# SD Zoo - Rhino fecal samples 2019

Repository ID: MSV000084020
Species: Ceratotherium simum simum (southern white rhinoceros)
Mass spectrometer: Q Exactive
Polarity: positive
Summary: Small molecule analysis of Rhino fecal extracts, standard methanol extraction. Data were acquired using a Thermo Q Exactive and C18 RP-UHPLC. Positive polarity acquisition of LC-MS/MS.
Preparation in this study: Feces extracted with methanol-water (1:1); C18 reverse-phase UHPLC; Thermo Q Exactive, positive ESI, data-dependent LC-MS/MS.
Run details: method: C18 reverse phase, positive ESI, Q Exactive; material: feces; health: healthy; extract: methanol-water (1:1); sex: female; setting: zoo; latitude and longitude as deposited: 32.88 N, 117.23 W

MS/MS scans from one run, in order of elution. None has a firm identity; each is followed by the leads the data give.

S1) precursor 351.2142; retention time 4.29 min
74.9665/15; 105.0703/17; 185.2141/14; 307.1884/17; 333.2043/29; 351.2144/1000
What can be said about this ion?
Tentative composition C18H32NaO5+.
Assigned peaks: 105.0703 = C8H9+; 307.1884 = C16H28NaO4+ (C2H4O lost); 333.2043 = C18H30NaO4+ (H2O lost); 351.2144 = precursor

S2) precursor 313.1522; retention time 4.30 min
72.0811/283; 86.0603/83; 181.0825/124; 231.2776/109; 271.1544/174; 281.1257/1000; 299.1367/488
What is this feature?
Tentative composition C16H22N2NaO3+. A better scan would help confirm this.
Assigned peaks: 72.0811 = C4H10N+; 86.0603 = C4H8NO+; 271.1544 = C15H22NNaO2+•; 281.1257 = C15H18N2NaO2+ (CH4O lost); 299.1367 = C15H20N2NaO3+ (CH2 lost)

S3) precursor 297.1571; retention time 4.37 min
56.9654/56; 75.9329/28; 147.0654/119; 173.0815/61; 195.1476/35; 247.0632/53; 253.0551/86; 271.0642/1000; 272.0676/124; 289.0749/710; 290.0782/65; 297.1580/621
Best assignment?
Probably not a sample metabolite as such: magnesium adduct ion, MgC9H27N3O4S+.
